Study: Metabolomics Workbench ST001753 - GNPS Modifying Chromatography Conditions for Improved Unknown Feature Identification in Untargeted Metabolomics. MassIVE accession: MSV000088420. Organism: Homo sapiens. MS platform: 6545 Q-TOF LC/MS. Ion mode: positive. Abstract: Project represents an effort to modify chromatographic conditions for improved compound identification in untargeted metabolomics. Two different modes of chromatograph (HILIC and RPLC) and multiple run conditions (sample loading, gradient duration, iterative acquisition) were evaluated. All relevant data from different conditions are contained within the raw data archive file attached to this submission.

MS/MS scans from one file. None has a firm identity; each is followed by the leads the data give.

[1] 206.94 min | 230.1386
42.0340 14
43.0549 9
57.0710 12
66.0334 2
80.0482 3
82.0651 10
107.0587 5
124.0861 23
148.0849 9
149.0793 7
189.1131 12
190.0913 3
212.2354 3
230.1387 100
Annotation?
Best ion formula, uncertain: C12H16N5+.
Peak formulas, by exact mass: 42.0340 C2H4N+ | 43.0549 C3H7+ | 57.0710 C4H9+ | 66.0334 C4H4N+ | 80.0482 C5H6N+ | 82.0651 C5H8N+ | 107.0587 C6H7N2+ | 124.0861 C6H10N3+ | 189.1131 C10H13N4+ | 230.1387 C12H16N5+ precursor

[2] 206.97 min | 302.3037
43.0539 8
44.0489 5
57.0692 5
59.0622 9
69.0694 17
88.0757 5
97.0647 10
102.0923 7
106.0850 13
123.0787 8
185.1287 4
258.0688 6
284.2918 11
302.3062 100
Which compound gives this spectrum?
C18H40NO2+; most likely C18H39NO2 as [M+H]+. No structure assigned.
Peak formulas, by exact mass: 43.0539 C3H7+ | 44.0489 C2H6N+ | 57.0692 C4H9+ | 69.0694 C5H9+ | 88.0757 C4H10NO+ | 97.0647 C6H9O+ | 102.0923 C5H12NO+ | 106.0850 C4H12NO2+ | 284.2918 C18H38NO+ | 302.3062 C18H40NO2+ precursor
Candidates for C18H36O2 [M+NH4]+, with the chance of each: stearic acid, CCCCCCCCCCCCCCCCCC(=O)O, p=13% | something else, p=87%

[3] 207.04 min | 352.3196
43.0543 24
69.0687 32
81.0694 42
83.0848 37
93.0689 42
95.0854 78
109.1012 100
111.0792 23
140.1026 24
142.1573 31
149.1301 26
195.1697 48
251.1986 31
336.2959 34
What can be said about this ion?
Best ion formula, uncertain: C22H42NO2+.
Peak formulas, by exact mass: 43.0543 C3H7+ | 69.0687 C5H9+ | 81.0694 C6H9+ | 83.0848 C6H11+ | 93.0689 C7H9+ | 95.0854 C7H11+ | 109.1012 C8H13+ | 111.0792 C7H11O+ | 142.1573 C9H20N+ | 251.1986 C16H27O2+

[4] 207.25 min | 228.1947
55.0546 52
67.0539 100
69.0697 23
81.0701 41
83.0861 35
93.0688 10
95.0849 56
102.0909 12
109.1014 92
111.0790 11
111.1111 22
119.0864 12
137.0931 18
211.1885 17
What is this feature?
C13H26NO2+; most likely C13H25NO2 as [M+H]+. No structure assigned.
Peak formulas, by exact mass: 55.0546 C4H7+ | 67.0539 C5H7+ | 69.0697 C5H9+ | 81.0701 C6H9+ | 83.0861 C6H11+ | 93.0688 C7H9+ | 95.0849 C7H11+ | 102.0909 C5H12NO+ | 109.1014 C8H13+ | 111.0790 C7H11O+ | 119.0864 C9H11+

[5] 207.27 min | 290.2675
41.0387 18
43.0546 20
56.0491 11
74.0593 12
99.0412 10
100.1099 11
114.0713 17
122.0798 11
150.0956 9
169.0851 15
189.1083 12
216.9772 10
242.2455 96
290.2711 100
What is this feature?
Best ion formula, uncertain: C16H36NO3+. This scan alone may not settle the call.
Peak formulas, by exact mass: 41.0387 C3H5+ | 43.0546 C3H7+ | 56.0491 C3H6N+ | 74.0593 C3H8NO+ | 122.0798 C4H12NO3+ | 242.2455 C15H32NO+ | 290.2711 C16H36NO3+ precursor

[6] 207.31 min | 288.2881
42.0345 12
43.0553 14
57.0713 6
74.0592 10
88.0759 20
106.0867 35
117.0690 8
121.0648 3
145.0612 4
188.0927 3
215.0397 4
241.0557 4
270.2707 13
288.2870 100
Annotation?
Composition C17H38NO2+; not identified further.
Peak formulas, by exact mass: 42.0345 C2H4N+ | 43.0553 C3H7+ | 57.0713 C4H9+ | 74.0592 C3H8NO+ | 88.0759 C4H10NO+ | 106.0867 C4H12NO2+ | 288.2870 C17H38NO2+ precursor
Candidates for C17H34O2 [M+NH4]+, with the chance of each: Methyl hexadecanoate, CCCCCCCCCCCCCCCC(=O)OC, p=22% | FA 17:0, CCCCCCCCCCCCCCCCC(=O)O, p=7% | something else, p=71%

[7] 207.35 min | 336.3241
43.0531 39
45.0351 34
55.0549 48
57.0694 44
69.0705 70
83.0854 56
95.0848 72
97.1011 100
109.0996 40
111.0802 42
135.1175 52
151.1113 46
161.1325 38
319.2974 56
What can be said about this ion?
Best ion formula, uncertain: C22H42NO+.
Peak formulas, by exact mass: 43.0531 C3H7+ | 45.0351 C2H5O+ | 55.0549 C4H7+ | 57.0694 C4H9+ | 69.0705 C5H9+ | 83.0854 C6H11+ | 95.0848 C7H11+ | 97.1011 C7H13+ | 109.0996 C8H13+ | 111.0802 C7H11O+ | 135.1175 C10H15+ | 151.1113 C10H15O+ | 161.1325 C12H17+ | 319.2974 C22H39O+

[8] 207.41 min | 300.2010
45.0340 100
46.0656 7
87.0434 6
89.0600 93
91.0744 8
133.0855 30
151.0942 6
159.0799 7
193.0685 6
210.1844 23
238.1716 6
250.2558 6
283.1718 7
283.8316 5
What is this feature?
[M+NH4]+ of C12H26O7, probably Hexaethylene glycol, OCCOCCOCCOCCOCCOCCO.
Peak formulas, by exact mass: 45.0340 C2H5O+ | 87.0434 C4H7O2+ | 89.0600 C4H9O2+ (piece *CCOCCO) | 91.0744 C4H11O2+ (piece *CCOCCO) | 133.0855 C6H13O3+ (piece *CCOCCOCCO) | 159.0799 C11H11O+
Candidates for C12H26O7 [M+NH4]+, with the chance of each: Hexaethylene glycol, OCCOCCOCCOCCOCCOCCO, p=88% | something else, p=12%
